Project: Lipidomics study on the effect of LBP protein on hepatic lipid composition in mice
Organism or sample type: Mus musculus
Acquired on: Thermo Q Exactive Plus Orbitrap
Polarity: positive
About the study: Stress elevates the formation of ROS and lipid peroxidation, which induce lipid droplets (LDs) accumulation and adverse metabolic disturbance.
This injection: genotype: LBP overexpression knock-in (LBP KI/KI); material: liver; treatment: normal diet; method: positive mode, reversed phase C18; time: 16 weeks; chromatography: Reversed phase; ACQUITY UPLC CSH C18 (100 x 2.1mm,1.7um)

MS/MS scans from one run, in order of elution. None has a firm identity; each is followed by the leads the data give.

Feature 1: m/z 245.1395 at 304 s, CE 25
[79.0551,14] = C6H7+
[81.0711,14] = C6H9+
[83.0864,25] = C6H11+
[95.0864,14] = C7H11+
[97.1020,42] = C7H13+
[107.0863,18] = C8H11+
[113.9643,32]
[121.1018,17] = C9H13+
[125.0967,85] = C8H13O+
[131.9749,23]
[133.1023,28] = C10H13+
[147.1175,20] = C11H15+ loss of CH6O5
[153.0910,18]
[161.1327,19]
[171.1026,20] = C9H15O3+ loss of C3H6O2
[189.1125,98]
[203.9591,14]
[245.1392,100] = C12H21O5+ (precursor)
Composition C12H21O5+; not identified further. The spectrum may be mixed.

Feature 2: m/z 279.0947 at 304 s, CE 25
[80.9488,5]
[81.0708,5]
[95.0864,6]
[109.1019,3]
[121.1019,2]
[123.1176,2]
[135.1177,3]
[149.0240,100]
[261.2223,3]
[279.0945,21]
Tentative composition C18H16OP+. The call may need more than this one scan. Much of the strong signal is not assigned to this ion. The spectrum may be mixed.

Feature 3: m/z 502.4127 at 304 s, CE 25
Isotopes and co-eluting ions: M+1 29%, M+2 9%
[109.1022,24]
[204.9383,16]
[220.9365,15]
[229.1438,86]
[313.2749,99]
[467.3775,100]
Tentative composition C28H56NO6+.

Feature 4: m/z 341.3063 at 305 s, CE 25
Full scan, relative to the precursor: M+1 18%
[80.9488,15]
[81.0707,26] = C6H9+
[83.0863,36] = C6H11+
[90.9776,14]
[95.0862,35] = C7H11+
[97.1021,39] = C7H13+
[109.1019,26] = C8H13+
[111.1176,17] = C8H15+
[123.1175,21] = C9H15+
[125.1333,15] = C9H17+
[141.1279,14] = C9H17O+
[155.1433,18]
[245.2268,31]
[253.2532,18]
[263.2381,27]
[281.2480,22]
[299.2588,100]
[341.3097,48] = C21H41O3+ (precursor)
Likely formula C21H40O3 ([M+H]+, ion C21H41O3+).

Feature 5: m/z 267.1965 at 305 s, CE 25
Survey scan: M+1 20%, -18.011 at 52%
[81.0709,19] = C6H9+
[93.0707,13] = C7H9+
[95.0866,24] = C7H11+
[109.1020,18] = C8H13+
[119.0866,11] = C9H11+
[121.1021,16] = C9H13+
[123.0814,13] = C8H11O+
[133.1022,14] = C10H13+
[137.0966,12] = C9H13O+
[147.1178,20] = C11H15+
[151.1134,12] = C10H15O+
[165.1284,14] = C11H17O+
[203.1806,18] = C15H23+ loss of CH2O2 + H2O
[221.1917,22] = C15H25O+ loss of CH2O2
[231.1748,11]
[239.2023,23] = C15H27O2+ loss of CO
[249.1856,100]
[267.1966,85] = C16H27O3+ (precursor)
Composition C16H27O3+; not identified further.

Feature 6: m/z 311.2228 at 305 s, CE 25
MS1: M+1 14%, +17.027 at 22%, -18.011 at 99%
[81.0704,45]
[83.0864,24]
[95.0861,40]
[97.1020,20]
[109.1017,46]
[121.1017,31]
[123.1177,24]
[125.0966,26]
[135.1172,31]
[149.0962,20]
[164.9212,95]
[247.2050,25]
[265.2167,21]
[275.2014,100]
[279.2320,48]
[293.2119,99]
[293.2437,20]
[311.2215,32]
Composition C18H31O4+; not identified further.

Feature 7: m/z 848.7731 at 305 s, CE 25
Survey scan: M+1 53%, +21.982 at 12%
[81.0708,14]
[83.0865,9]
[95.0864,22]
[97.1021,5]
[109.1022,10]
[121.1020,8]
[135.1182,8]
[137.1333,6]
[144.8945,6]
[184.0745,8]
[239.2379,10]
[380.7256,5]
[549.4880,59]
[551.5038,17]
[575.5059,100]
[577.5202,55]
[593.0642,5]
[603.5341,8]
Composition C53H102NO6+; not identified further.

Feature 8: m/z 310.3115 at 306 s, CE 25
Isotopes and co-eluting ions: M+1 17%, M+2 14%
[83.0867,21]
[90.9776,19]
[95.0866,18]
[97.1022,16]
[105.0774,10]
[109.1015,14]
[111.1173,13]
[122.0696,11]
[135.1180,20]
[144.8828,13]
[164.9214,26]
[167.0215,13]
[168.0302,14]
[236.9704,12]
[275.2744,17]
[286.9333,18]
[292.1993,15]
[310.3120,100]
Composition C20H40NO+; not identified further. A better scan would help confirm this.

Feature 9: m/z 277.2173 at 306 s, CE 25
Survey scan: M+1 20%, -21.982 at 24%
[81.0708,10] = C6H9+
[93.0707,7] = C7H9+
[95.0860,9] = C7H11+
[119.0862,17] = C9H11+
[121.1019,8] = C9H13+
[133.1015,20] = C10H13+
[135.1175,13] = C10H15+
[137.0967,9] = C9H13O+
[147.1173,13] = C11H15+
[161.1331,9] = C12H17+
[165.0913,11]
[175.1489,7] = C13H19+
[179.1077,7] = C11H15O2+ loss of C7H14
[231.2112,31]
[241.1959,11]
[249.2225,21] = C17H29O+ loss of CO
[259.2062,20]
[277.2170,100] = C18H29O2+ (precursor)
Composition C18H29O2+; not identified further.

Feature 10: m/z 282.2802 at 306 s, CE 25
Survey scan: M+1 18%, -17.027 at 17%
[81.0710,17] = C6H9+
[83.0865,19] = C6H11+
[90.9775,10]
[95.0866,23] = C7H11+
[97.1022,20] = C7H13+
[107.0864,8] = C8H11+
[109.1024,10] = C8H13+
[111.0812,9] = C7H11O+
[111.1178,14] = C8H15+
[114.0921,9] = C6H12NO+
[121.1018,10] = C9H13+
[123.1177,10] = C9H15+
[135.1176,12] = C10H15+
[149.1334,13] = C11H17+
[163.1496,10]
[247.2429,34]
[265.2540,25] = C18H33O+ loss of NH3
[282.2801,100] = C18H36NO+ (precursor)
Composition C18H36NO+; not identified further.

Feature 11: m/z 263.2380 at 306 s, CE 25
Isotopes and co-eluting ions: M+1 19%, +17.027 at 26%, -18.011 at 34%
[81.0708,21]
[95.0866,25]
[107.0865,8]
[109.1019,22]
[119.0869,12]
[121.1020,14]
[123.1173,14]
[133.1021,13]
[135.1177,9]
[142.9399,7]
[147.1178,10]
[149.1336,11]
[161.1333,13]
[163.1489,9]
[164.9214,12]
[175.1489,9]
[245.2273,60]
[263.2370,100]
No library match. Formula: undetermined. Losses from the precursor: H2O to 245.2273. Low-mass fragments fit 163.1489 C12H19+, 161.1333 C12H17+, 149.1336 C11H17+, 147.1178 C11H15+, 135.1177 C10H15+, 133.1021 C10H13+, 123.1173 C9H15+, 121.1020 C9H13+, 119.0869 C9H11+, 109.1019 C8H13+, 107.0865 C8H11+, 95.0866 C7H11+, 81.0708 C6H9+.

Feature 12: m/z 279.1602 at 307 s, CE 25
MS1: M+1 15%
[80.9488,5]
[81.0708,6] = C6H9+
[95.0865,6] = C7H11+
[107.0865,2]
[109.1018,4] = C8H13+
[121.1019,3]
[123.1175,3]
[149.0240,100] = C8H5O3+
[167.0345,2]
[261.2222,4]
Likely formula C16H22O4 ([M+H]+, ion C16H23O4+).
Candidates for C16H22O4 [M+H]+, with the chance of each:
- Dibutyl phthalate, CCCCOC(=O)c1ccccc1C(=O)OCCCC 0.30
- Diisobutyl phthalate, CC(C)COC(=O)c1ccccc1C(=O)OCC(C)C 0.07
- MEHP, CCCCC(CC)COC(=O)c1ccccc1C(=O)O 0.05
- none of these 0.58

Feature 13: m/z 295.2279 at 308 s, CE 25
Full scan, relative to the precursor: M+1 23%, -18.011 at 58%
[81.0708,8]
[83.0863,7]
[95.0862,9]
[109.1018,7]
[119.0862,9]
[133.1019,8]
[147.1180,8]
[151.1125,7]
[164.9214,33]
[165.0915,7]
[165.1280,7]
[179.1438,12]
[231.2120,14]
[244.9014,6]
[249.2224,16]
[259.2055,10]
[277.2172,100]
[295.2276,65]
Composition C18H31O3+; not identified further.

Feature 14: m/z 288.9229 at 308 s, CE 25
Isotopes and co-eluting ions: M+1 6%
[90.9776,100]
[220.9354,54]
Likely inorganic or metal-containing ion.

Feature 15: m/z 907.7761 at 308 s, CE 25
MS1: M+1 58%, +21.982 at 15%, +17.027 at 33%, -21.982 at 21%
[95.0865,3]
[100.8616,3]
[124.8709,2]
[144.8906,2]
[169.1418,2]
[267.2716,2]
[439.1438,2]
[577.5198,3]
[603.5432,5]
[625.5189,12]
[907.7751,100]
Tentative composition C57H104NaO6+.

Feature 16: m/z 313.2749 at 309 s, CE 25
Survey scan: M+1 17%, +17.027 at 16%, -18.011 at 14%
[81.0708,18] = C6H9+
[83.0865,17] = C6H11+
[85.1019,9] = C6H13+
[95.0864,17] = C7H11+
[97.1023,15] = C7H13+
[109.1021,16] = C8H13+
[111.1177,7] = C8H15+
[121.1017,8] = C9H13+
[123.1176,9] = C9H15+
[135.1176,7] = C10H15+
[137.0464,10]
[181.0101,17]
[217.1956,7]
[235.2072,6] = C16H27O+ loss of C3H10O2
[271.2269,24]
[277.2167,19]
[295.2292,20]
[313.2751,100] = C19H37O3+ (precursor)
Composition C19H37O3+; not identified further. Possibly formed in the source.

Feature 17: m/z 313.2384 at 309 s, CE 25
[81.0709,48] = C6H9+
[83.0865,50] = C6H11+
[85.1023,25] = C6H13+
[90.9776,40]
[95.0865,87] = C7H11+
[97.1021,55] = C7H13+
[109.1018,67] = C8H13+
[111.1175,21] = C8H15+
[121.1019,28] = C9H13+
[123.1174,36] = C9H15+
[135.1176,23] = C10H15+
[217.1960,23] = C16H25+ loss of C2H8O4
[235.2062,27]
[239.2379,24]
[257.2469,22]
[271.2276,100]
[277.2190,61] = C18H29O2+ loss of 2 H2O
[295.2276,72]
Composition C18H33O4+; not identified further. The spectrum may be mixed.

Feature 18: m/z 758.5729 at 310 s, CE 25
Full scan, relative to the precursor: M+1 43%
[184.0741,100] = C5H15NO4P+
[758.5731,14] = C42H81NO8P+ (precursor)
Likely formula C42H80NO8P ([M+H]+, ion C42H81NO8P+). Likely class: Glycerophospholipids.

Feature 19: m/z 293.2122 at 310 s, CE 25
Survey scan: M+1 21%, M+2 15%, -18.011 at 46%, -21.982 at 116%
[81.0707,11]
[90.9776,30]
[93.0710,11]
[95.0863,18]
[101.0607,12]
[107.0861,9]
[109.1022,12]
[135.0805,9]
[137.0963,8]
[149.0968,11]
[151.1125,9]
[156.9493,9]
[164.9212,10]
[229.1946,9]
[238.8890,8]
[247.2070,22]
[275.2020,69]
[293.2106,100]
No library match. Formula: undetermined. Losses from the precursor: H2O to 275.2020, CH2O2 to 247.2070. Low-mass fragments fit 109.1022 C8H13+, 107.0861 C8H11+, 101.0607 C5H9O2+, 95.0863 C7H11+, 93.0710 C7H9+, 81.0707 C6H9+.

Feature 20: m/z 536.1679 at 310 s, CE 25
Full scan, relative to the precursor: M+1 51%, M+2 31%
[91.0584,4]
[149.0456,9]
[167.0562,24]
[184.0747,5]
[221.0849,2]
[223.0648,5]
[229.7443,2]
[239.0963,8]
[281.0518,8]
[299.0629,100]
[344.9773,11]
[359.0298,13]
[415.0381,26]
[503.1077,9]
Likely siloxane background ion.

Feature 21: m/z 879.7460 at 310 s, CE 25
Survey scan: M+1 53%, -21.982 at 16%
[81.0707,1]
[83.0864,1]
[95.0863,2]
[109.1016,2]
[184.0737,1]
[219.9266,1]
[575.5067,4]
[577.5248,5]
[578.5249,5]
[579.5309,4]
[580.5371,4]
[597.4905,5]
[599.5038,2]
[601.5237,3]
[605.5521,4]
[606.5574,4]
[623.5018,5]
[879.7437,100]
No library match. Formula: undetermined. Low-mass fragments fit 109.1016 C8H13+, 95.0863 C7H11+, 83.0864 C6H11+, 81.0707 C6H9+.

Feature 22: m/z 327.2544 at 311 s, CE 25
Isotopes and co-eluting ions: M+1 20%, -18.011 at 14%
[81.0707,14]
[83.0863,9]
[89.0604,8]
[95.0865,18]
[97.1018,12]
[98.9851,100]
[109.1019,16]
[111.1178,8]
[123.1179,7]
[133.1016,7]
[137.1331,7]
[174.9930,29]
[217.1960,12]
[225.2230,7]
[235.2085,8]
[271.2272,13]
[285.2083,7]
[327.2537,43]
Composition C19H35O4+; not identified further. A better scan would help confirm this.

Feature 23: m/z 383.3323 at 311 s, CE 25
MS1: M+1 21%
[81.0705,4] = C6H9+
[95.0864,2] = C7H11+
[109.1017,2] = C8H13+
[144.8794,1]
[164.9206,1]
[191.1791,1]
[225.1421,1]
[229.0404,2]
[247.2432,2] = C18H31+
[383.3321,100] = C27H43O+ (precursor)
Tentative composition C27H43O+. Likely class: Steroids and steroid derivatives.
Candidates, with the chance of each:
- 3,5-cholestadien-7-one, CC(C)CCCC(C)C1CCC2C3C(=O)C=C4C=CCCC4(C)C3CCC12C as [M+H]+ 0.38
- CC(C)CCCC(C)C1CCC2C3C(C=O)=C4C=CCCC4(C)C3CCC12C as [M+H]+ 0.09
- 7-Oxocholesterol, CC(C)CCCC(C)C1CCC2C3C(=O)C=C4CC(O)CCC4(C)C3CCC12C as [M+H-H2O]+ 0.06
- none of these 0.47

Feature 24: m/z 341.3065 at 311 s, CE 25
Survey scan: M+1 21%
[80.9487,14]
[81.0709,20] = C6H9+
[83.0864,33] = C6H11+
[95.0864,34] = C7H11+
[97.1020,39] = C7H13+
[107.0862,14] = C8H11+
[109.1022,28] = C8H13+
[111.1175,27] = C8H15+
[123.1176,21] = C9H15+
[133.1019,15] = C10H13+
[141.1279,15] = C9H17O+
[155.1437,18] = C10H19O+
[245.2274,26]
[263.2383,23] = C18H31O+ loss of C3H10O2
[281.2488,17]
[299.2220,14]
[299.2582,100]
[341.3109,45] = C21H41O3+ (precursor)
Likely formula C21H40O3 ([M+H]+, ion C21H41O3+).

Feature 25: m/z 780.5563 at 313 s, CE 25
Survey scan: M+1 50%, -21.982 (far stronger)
[146.9825,15] = C2H5NaO4P+
[165.1255,9] = C9H18NaO+
[184.0742,100]
[443.4892,9]
[597.4870,20]
[721.4760,22]
[780.5538,16] = C42H80NNaO8P+ (precursor)
Tentative composition C42H80NNaO8P+. Likely class: Glycerophospholipids.
